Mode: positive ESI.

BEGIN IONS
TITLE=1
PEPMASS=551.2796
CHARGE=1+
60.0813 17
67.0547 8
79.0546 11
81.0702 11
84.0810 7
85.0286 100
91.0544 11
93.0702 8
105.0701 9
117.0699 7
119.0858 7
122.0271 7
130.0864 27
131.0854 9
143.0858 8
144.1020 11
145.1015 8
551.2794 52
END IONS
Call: Low-mass fragments fit 145.1015 C11H13+, 143.0858 C11H11+, 131.0854 C10H11+, 130.0864 C6H12NO2+, 119.0858 C9H11+, 117.0699 C9H9+, 105.0701 C8H9+, 93.0702 C7H9+, 91.0544 C7H7+, 85.0286 C4H5O2+, 84.0810 C5H10N+, 81.0702 C6H9+, 79.0546 C6H7+, 67.0547 C5H7+, 60.0813 C3H10N+. Commonly read as 85.0286 (the acylcarnitine marker), though other structures fit. It comes off at 237 s.

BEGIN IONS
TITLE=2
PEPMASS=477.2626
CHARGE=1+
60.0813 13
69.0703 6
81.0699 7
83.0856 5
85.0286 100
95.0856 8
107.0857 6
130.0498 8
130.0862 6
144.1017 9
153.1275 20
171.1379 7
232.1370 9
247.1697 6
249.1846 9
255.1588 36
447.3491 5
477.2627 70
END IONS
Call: C22H41N2O7S+; most likely C22H40N2O7S as [M+H]+. No structure assigned. Confidence 0.83. It comes off at 209 s.
Annotated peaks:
  477.2627 = C22H41N2O7S+ precursor
  255.1588 = C14H23O4+
  249.1846 = C16H25O2+
  247.1697 = C16H23O2+
  232.1370 = C11H22NO2S+
  171.1379 = C10H19O2+
  153.1275 = C10H17O+
  144.1017 = C7H14NO2+
  130.0862 = C6H12NO2+
  130.0498 = C5H8NO3+
  107.0857 = C8H11+
  95.0856 = C7H11+
  85.0286 = C4H5O2+
  83.0856 = C6H11+
  81.0699 = C6H9+
  69.0703 = C5H9+
  60.0813 = C3H10N+
Ranked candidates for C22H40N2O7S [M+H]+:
  0.13 CCCCCCCC(CC(=O)OC(CC(=O)[O-])C[N+](C)(C)C)SCC(NC(C)=O)C(=O)O (in silico)
  0.87 none of these

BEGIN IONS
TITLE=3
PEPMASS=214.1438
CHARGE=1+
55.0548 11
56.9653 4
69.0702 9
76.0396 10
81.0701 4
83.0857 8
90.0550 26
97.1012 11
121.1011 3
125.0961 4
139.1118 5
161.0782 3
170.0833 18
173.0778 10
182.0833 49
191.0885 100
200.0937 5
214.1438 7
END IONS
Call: C11H20NO3+; most likely C11H19NO3 as [M+H]+. No structure assigned. Much of the strong signal is not assigned to this ion. It comes off at 209 s.

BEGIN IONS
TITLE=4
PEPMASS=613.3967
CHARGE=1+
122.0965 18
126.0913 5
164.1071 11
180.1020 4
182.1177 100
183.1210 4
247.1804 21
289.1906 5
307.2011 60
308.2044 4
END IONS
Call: The ion at 307.2011 would be the monomer if this is a proton-bound dimer. Formula candidates: C34H53N4O6+, score 0.09. Low-mass fragments fit 122.0965 C8H12N+. It comes off at 211 s.

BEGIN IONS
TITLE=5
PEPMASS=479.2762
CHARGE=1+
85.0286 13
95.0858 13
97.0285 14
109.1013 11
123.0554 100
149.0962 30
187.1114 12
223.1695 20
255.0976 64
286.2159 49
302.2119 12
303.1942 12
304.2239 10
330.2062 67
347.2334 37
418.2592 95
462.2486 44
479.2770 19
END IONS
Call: Tentative composition C25H39N2O7+. Confidence 0.88. It comes off at 242 s.
Annotated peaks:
  479.2770 = C25H39N2O7+ precursor
  462.2486 = C25H36NO7+ loss of NH3
  418.2592 = C24H36NO5+ loss of CH3NO2
  347.2334 = C20H31N2O3+
  330.2062 = C20H28NO3+
  303.1942 = C19H27O3+
  302.2119 = C19H28NO2+
  286.2159 = C19H28NO+
  255.0976 = C11H15N2O5+
  223.1695 = C14H23O2+
  187.1114 = C13H15O+
  149.0962 = C10H13O+
  123.0554 = C6H7N2O+
  109.1013 = C8H13+
  97.0285 = C5H5O2+
  95.0858 = C7H11+
  85.0286 = C4H5O2+

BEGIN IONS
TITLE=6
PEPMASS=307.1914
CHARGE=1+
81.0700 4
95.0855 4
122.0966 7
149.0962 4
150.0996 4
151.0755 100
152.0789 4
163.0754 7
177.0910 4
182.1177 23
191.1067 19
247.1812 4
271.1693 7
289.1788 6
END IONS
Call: Tentatively 5'-Carboxy-gamma-chromanol, Cc1c(O)cc2c(c1C)OC(C)(CCCC(C)C(=O)O)CC2 (C18H26O4, [M+H]+). Confidence 0.53. It comes off at 219 s.
Annotated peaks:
  289.1788 = C18H25O3+ loss of H2O
  271.1693 = C18H23O2+ loss of 2 H2O
  191.1067 = C12H15O2+
  177.0910 = C11H13O2+
  163.0754 = C10H11O2+
  151.0755 = C9H11O2+
  149.0962 = C10H13O+
  95.0855 = C7H11+
Ranked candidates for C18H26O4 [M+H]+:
  0.53 5'-Carboxy-gamma-chromanol, Cc1c(O)cc2c(c1C)OC(C)(CCCC(C)C(=O)O)CC2
  0.47 none of these

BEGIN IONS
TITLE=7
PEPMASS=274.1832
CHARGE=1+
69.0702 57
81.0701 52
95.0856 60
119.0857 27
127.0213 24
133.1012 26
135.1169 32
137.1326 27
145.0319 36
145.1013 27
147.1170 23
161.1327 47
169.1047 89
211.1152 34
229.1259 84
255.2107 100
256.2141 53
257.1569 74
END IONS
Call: Ion formula C14H28NO2S+; adduct and structure open. Confidence 0.93. It comes off at 234 s.
Annotated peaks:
  257.1569 = C14H25O2S+ loss of NH3
  229.1259 = C12H21O2S+ loss of C2H7N
  211.1152 = C12H19OS+ loss of C2H9NO
  169.1047 = C10H17S+
  161.1327 = C12H17+
  147.1170 = C11H15+
  145.1013 = C11H13+
  145.0319 = C6H9O2S+
  137.1326 = C10H17+
  135.1169 = C10H15+
  133.1012 = C10H13+
  127.0213 = C6H7OS+
  119.0857 = C9H11+
  95.0856 = C7H11+
  81.0701 = C6H9+
  69.0702 = C5H9+

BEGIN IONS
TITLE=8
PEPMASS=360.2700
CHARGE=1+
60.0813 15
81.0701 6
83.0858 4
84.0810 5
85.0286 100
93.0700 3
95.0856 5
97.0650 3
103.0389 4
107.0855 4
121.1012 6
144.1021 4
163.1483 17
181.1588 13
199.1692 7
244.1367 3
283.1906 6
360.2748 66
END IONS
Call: Low-mass fragments fit 163.1483 C12H19+, 121.1012 C9H13+, 85.0286 C4H5O2+, 81.0701 C6H9+, 60.0813 C3H10N+. Commonly read as 85.0286 (the acylcarnitine marker), though other structures fit. It comes off at 220 s.

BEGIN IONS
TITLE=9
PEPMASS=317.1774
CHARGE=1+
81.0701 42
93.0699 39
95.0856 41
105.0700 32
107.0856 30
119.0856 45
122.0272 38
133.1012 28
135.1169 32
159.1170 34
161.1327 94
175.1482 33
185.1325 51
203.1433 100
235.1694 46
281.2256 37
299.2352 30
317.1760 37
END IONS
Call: Low-mass fragments fit 161.1327 C12H17+, 159.1170 C12H15+, 135.1169 C10H15+, 133.1012 C10H13+, 119.0856 C9H11+, 107.0856 C8H11+, 105.0700 C8H9+, 95.0856 C7H11+, 93.0699 C7H9+, 81.0701 C6H9+. It comes off at 205 s.

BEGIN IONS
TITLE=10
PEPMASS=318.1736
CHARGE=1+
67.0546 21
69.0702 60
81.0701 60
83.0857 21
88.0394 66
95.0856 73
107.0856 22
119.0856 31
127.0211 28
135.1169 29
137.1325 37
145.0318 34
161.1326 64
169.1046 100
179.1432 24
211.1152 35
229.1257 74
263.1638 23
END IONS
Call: C15H28NO4S+; most likely C15H27NO4S as [M+H]+. No structure assigned. Confidence 0.75. It comes off at 219 s.
Annotated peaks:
  229.1257 = C12H21O2S+ loss of C3H7NO2
  211.1152 = C12H19OS+
  179.1432 = C12H19O+
  169.1046 = C10H17S+
  161.1326 = C12H17+
  145.0318 = C6H9O2S+
  137.1325 = C10H17+
  135.1169 = C10H15+
  127.0211 = C6H7OS+
  119.0856 = C9H11+
  107.0856 = C8H11+
  95.0856 = C7H11+
  88.0394 = C3H6NO2+
  83.0857 = C6H11+
  81.0701 = C6H9+
  69.0702 = C5H9+
  67.0546 = C5H7+
Ranked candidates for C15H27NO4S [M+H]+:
  0.05 CCCCCCC=CCC(CC(=O)O)SCC(N)C(=O)O (in silico)
  0.05 CCCCCCCC1CC(SCC(N)C(=O)O)CC(=O)O1 (in silico)
  0.90 none of these

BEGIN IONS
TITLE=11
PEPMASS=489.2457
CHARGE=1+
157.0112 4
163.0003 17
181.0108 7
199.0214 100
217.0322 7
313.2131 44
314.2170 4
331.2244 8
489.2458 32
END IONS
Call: [M+Na]+ of C25H38O8; probably Androsterone glucuronide, CC12CCC3C(CCC4CC(OC5OC(C(=O)O)C(O)C(O)C5O)CCC43C)C1CCC2=O or a near isomer. Confidence 0.90. It comes off at 235 s.
Annotated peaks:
  489.2458 = C25H38NaO8+ precursor
  331.2244 = C19H32NaO3+
  313.2131 = C19H30NaO2+
  217.0322 = C6H10NaO7+
  199.0214 = C6H8NaO6+
  181.0108 = C6H6NaO5+
  163.0003 = C6H4NaO4+
Ranked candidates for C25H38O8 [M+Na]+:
  0.90 Androsterone glucuronide, CC12CCC3C(CCC4CC(OC5OC(C(=O)O)C(O)C(O)C5O)CCC43C)C1CCC2=O
  0.05 5alpha-dihydrotestosterone 17-O-(beta-glucuronate), CC12CCC(=O)CC1CCC1C2CCC2(C)C(OC3OC(C(=O)O)C(O)C(O)C3O)CCC12
  0.05 none of these

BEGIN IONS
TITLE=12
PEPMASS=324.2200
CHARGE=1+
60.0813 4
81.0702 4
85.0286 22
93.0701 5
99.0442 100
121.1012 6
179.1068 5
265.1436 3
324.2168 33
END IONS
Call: Formula candidates: C15H34NO4S+, score 0.25. Low-mass fragments fit 121.1012 C9H13+, 99.0442 C5H7O2+, 85.0286 C4H5O2+. Commonly read as 85.0286 (the acylcarnitine marker), though other structures fit. It comes off at 225 s.

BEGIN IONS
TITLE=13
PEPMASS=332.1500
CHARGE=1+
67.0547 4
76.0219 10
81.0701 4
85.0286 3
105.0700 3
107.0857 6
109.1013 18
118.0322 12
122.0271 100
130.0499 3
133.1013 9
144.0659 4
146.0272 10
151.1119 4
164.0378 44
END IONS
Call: Low-mass fragments fit 133.1013 C10H13+, 109.1013 C8H13+, 107.0857 C8H11+. It comes off at 225 s.

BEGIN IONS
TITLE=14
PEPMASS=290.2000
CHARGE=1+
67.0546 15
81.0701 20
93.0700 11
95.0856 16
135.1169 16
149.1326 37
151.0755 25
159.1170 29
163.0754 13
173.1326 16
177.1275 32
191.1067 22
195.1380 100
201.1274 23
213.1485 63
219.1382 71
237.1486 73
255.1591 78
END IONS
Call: Low-mass fragments fit 95.0856 C7H11+, 81.0701 C6H9+, 67.0546 C5H7+. It comes off at 218 s.

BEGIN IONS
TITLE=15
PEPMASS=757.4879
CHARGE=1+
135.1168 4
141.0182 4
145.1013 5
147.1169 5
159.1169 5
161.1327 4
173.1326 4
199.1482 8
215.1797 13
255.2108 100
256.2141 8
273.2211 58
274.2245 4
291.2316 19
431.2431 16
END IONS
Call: Formula candidates: C44H69O10+, score 0.65. Top candidate: [M+H]+ of C44H68O10. If C44H69O10+: peaks explained: 431.2431 C25H35O6+, 291.2316 C19H31O2+, 273.2211 C19H29O+, 255.2108 C19H27+, 215.1797 C16H23+, 199.1482 C15H19+, 173.1326 C13H17+, 159.1169 C12H15+, 147.1169 C11H15+, 145.1013 C11H13+, 141.0182 C6H5O4+. It comes off at 235 s.

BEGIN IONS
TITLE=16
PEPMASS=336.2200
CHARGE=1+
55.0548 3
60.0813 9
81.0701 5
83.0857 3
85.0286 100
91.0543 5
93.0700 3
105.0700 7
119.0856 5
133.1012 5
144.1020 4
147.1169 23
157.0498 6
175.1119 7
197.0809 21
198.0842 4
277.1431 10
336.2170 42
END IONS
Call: Formula candidates: C16H34NO4S+, score 0.52. Top candidate: [M+H]+ of C16H33NO4S. If C16H34NO4S+: assigned ions: 175.1119 C12H15O+, 157.0498 C7H9O4+, 147.1169 C11H15+, 133.1012 C10H13+, 119.0856 C9H11+, 105.0700 C8H9+, 91.0543 C7H7+, 85.0286 C4H5O2+, 81.0701 C6H9+, 60.0813 C3H10N+. It comes off at 206 s.

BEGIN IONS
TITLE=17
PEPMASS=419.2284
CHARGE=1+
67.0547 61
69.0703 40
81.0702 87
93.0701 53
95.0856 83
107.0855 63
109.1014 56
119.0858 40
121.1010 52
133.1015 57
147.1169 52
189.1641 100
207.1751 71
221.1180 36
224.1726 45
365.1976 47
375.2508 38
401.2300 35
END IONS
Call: C20H35O9+; most likely C20H34O9 as [M+H]+. No structure assigned. Confidence 0.79. It comes off at 234 s.
Annotated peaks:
  365.1976 = C20H29O6+ loss of 3 H2O
  221.1180 = C13H17O3+
  207.1751 = C14H23O+
  189.1641 = C14H21+
  147.1169 = C11H15+
  133.1015 = C10H13+
  121.1010 = C9H13+
  119.0858 = C9H11+
  109.1014 = C8H13+
  107.0855 = C8H11+
  95.0856 = C7H11+
  93.0701 = C7H9+
  81.0702 = C6H9+
  69.0703 = C5H9+
  67.0547 = C5H7+

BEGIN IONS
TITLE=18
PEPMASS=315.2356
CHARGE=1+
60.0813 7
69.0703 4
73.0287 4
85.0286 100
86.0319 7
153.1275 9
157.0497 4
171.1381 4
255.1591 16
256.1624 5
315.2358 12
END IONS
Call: Ion formula C17H32NO4+; adduct and structure open. Likely class: Fatty Acyls. The selected precursor is its M+1 isotope peak. Confidence 0.94. It comes off at 225 s.

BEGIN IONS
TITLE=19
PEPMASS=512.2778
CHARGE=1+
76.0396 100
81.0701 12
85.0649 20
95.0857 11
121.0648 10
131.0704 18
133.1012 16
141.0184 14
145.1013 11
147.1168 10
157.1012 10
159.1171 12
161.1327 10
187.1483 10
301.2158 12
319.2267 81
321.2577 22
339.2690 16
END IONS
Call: Formula candidates: C26H43NO7P+, score 0.41. Low-mass fragments fit 161.1327 C12H17+, 159.1171 C12H15+, 157.1012 C12H13+, 147.1168 C11H15+, 145.1013 C11H13+, 133.1012 C10H13+, 95.0857 C7H11+, 85.0649 C5H9O+, 81.0701 C6H9+, 76.0396 C2H6NO2+. It comes off at 239 s.

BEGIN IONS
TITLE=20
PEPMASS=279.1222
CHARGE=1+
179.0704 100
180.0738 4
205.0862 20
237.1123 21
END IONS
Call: C15H19O5+; most likely C15H18O5 as [M+H]+. No structure assigned. A better scan would help confirm this. Confidence 0.73. It comes off at 222 s.
Annotated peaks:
  237.1123 = C13H17O4+ loss of C2H2O
  205.0862 = C12H13O3+ loss of C3H6O2
  179.0704 = C10H11O3+

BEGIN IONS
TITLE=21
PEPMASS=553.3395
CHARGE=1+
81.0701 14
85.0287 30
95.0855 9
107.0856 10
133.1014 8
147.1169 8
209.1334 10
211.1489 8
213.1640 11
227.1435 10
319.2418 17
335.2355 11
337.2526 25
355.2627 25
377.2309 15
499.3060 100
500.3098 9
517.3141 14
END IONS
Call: [M+H-H2O]+ of C30H50O10; probably CC(CCC(=O)OCC(=O)C(O)C(O)C(O)CO)C1CCC2C3C(O)CC4CC(O)CCC4(C)C3CC(O)C12C or a near isomer. Likely class: Steroids and steroid derivatives. Confidence 0.74. It comes off at 222 s.
Annotated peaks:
  517.3141 = C30H45O7+ loss of 2 H2O
  499.3060 = C30H43O6+ loss of 3 H2O
  377.2309 = C22H33O5+
  355.2627 = C24H35O2+
  227.1435 = C16H19O+
  213.1640 = C16H21+
  211.1489 = C16H19+
  209.1334 = C16H17+
  147.1169 = C11H15+
  133.1014 = C10H13+
  107.0856 = C8H11+
  95.0855 = C7H11+
  85.0287 = C4H5O2+
  81.0701 = C6H9+
Ranked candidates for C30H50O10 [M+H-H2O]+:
  0.47 CC(CCC(=O)OCC(=O)C(O)C(O)C(O)CO)C1CCC2C3C(O)CC4CC(O)CCC4(C)C3CC(O)C12C
  0.11 CC(CCC(=O)OC(C(=O)CO)C(O)C(O)CO)C1CCC2C3C(O)CC4CC(O)CCC4(C)C3CC(O)C12C
  0.42 none of these

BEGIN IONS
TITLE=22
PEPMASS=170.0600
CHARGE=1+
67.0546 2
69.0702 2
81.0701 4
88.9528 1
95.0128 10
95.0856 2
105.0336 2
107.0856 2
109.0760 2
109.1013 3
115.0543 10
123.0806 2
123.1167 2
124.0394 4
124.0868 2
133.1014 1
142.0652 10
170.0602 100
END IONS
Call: Ion formula C11H8NO+; adduct and structure open. A better scan would help confirm this. It comes off at 207 s.

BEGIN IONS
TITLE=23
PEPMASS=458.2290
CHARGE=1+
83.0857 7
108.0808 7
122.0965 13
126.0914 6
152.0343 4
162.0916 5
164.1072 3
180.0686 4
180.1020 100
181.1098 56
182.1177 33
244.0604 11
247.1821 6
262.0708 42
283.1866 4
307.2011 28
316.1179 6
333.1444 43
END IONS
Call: Formula candidates: C24H32N3O6+, score 0.51. Top candidate: [M+H]+ of C24H31N3O6. If C24H32N3O6+: fragments: 333.1444 C17H21N2O5+, 316.1179 C17H18NO5+, 307.2011 C17H27N2O3+, 262.0708 C13H12NO5+, 244.0604 C13H10NO4+, 182.1177 C10H16NO2+, 180.1020 C10H14NO2+, 162.0916 C10H12NO+, 126.0914 C7H12NO+, 122.0965 C8H12N+, 108.0808 C7H10N+, 83.0857 C6H11+. It comes off at 217 s.

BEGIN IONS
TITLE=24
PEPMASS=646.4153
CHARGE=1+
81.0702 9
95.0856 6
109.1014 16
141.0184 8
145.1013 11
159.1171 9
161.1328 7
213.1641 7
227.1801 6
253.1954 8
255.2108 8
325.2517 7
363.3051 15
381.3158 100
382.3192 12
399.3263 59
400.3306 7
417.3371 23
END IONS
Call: C33H60NO11+; most likely C33H56O11 as [M+NH4]+. No structure assigned. It comes off at 238 s.

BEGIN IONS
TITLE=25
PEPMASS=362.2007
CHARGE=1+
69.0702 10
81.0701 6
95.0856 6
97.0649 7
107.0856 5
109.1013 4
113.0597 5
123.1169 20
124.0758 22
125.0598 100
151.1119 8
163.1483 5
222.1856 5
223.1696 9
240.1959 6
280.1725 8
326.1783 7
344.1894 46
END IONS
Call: Tentative composition C17H32NO5S+. Confidence 0.50. It comes off at 214 s.
Annotated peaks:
  344.1894 = C17H30NO4S+ loss of H2O
  326.1783 = C17H28NO3S+ loss of 2 H2O
  280.1725 = C16H26NOS+ loss of CH6O4
  240.1959 = C14H26NO2+
  223.1696 = C14H23O2+
  222.1856 = C14H24NO+
  163.1483 = C12H19+
  151.1119 = C10H15O+
  125.0598 = C7H9O2+
  124.0758 = C7H10NO+
  123.1169 = C9H15+
  113.0597 = C6H9O2+
  109.1013 = C8H13+
  107.0856 = C8H11+
  97.0649 = C6H9O+
  95.0856 = C7H11+
  81.0701 = C6H9+
  69.0702 = C5H9+

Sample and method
Species: Homo sapiens
Instrument: Q Exactive
Study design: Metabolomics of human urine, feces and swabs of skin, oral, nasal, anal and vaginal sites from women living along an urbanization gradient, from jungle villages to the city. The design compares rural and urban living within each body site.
This injection: material: urine; extract: methanol; method: C18 positive ESI, Q Exactive; clinical group: healthy
Project: Amerindians UrbanizationGradient
Tags: feces, urine, skin, urban
Accession: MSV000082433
